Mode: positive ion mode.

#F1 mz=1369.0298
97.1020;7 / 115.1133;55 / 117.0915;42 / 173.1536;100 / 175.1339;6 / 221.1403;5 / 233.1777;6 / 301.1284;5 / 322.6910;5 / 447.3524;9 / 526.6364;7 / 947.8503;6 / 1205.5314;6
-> Fragments with one fitting formula: 173.1536 C10H21O2+, 117.0915 C6H13O2+. Retention time: 433 s.

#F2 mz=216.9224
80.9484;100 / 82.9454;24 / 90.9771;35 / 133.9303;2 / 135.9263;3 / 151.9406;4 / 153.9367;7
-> Probably not a sample metabolite as such: salt cluster ion, C2O2ClF3Na3+. Retention time: 467 s.

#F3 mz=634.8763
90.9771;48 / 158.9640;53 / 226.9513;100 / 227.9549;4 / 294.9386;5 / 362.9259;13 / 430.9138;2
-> Likely inorganic or metal-containing ion. Retention time: 466 s.

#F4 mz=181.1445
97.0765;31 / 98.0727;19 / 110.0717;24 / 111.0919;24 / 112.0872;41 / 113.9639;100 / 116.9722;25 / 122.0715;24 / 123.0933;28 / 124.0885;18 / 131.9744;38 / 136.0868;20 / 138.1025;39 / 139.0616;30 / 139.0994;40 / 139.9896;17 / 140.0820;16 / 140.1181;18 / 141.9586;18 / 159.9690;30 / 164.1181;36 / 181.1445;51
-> Tentative composition C9H17N4+. This spectrum alone may not be enough to confirm it. Much of the strong signal is not assigned to this ion. Retention time: 454 s.

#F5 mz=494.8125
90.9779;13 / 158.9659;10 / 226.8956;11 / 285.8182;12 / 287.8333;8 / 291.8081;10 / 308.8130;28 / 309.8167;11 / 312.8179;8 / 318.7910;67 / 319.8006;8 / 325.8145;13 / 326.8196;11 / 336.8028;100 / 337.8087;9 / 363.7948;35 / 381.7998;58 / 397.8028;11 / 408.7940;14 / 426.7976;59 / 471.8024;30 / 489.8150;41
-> Likely inorganic or metal-containing ion. Retention time: 457 s.

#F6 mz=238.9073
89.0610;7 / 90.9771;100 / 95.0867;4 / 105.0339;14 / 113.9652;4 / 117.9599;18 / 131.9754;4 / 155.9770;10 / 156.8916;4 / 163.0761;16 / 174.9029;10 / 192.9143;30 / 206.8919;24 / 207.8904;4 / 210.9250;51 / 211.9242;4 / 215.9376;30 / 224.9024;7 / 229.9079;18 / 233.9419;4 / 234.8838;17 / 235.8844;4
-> Likely inorganic or metal-containing ion. Retention time: 469 s.

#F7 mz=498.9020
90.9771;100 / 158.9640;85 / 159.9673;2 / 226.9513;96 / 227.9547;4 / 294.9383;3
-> Probably not a sample metabolite as such: salt cluster ion, C7H3O10F6Na6+. Retention time: 465 s.

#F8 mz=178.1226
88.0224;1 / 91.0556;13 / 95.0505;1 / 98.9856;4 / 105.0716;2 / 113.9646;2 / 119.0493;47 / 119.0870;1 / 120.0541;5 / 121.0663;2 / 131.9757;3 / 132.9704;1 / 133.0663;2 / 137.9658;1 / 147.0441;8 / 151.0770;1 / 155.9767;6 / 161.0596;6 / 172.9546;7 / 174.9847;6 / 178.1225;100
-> Tentative composition C11H16NO+. This scan alone may not settle the call. Retention time: 538 s.

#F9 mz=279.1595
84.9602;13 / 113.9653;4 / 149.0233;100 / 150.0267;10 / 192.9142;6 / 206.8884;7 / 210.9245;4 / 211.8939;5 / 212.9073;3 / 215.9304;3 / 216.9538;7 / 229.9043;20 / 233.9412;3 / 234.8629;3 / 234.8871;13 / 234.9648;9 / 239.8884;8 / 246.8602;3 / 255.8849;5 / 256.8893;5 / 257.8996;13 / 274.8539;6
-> Composition C16H23O4+; not identified further. Class: Benzene and substituted derivatives. This scan alone may not settle the call. Retention time: 472 s.
Ranked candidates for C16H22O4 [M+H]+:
- Diisobutyl phthalate, CC(C)COC(=O)c1ccccc1C(=O)OCC(C)C, p=5%
- Dibutyl phthalate, CCCCOC(=O)c1ccccc1C(=O)OCCCC, p=4%
- Octyl hydrogen phthalate, CCCCCCCCOC(=O)c1ccccc1C(=O)O, p=3%
- not listed, p=88%
Peak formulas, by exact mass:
- 149.0233 C8H5O3+ (C8H18O lost)

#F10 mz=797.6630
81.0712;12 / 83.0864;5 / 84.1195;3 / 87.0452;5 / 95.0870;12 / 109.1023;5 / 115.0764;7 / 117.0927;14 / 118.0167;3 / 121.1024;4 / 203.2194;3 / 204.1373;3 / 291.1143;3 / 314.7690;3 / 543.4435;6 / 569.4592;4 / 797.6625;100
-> Tentative composition C51H89O6+. This scan alone may not settle the call. Retention time: 445 s.

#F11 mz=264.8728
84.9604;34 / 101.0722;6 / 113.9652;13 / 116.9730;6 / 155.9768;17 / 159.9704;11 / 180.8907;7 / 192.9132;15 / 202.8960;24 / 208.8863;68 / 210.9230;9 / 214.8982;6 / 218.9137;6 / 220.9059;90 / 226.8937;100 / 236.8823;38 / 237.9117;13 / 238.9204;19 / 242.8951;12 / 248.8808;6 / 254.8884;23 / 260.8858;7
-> Likely inorganic or metal-containing ion. Retention time: 474 s.

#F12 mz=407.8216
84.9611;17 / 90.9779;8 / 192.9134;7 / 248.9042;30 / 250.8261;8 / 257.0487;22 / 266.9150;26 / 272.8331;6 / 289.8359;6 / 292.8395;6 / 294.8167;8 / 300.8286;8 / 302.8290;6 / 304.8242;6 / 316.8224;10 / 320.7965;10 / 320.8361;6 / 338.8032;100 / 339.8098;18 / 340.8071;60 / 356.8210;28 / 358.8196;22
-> Likely inorganic or metal-containing ion. Retention time: 472 s.

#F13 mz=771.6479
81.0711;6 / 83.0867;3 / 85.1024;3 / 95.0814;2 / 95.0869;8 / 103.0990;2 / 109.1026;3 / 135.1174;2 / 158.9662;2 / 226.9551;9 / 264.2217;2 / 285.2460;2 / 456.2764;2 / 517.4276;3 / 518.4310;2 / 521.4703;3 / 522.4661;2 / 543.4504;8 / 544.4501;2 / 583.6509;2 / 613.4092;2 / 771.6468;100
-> Fragments with one fitting formula: 135.1174 C10H15+. Retention time: 462 s.

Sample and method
Organism listed for the study: Bike
MS platform: Q Exactive
Preparation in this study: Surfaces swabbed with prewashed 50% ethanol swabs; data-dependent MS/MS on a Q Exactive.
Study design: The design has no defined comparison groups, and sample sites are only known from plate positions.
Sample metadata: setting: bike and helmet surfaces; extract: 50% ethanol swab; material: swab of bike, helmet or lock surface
Data set: Wide MS Course Human Habitat Group 1
Accession: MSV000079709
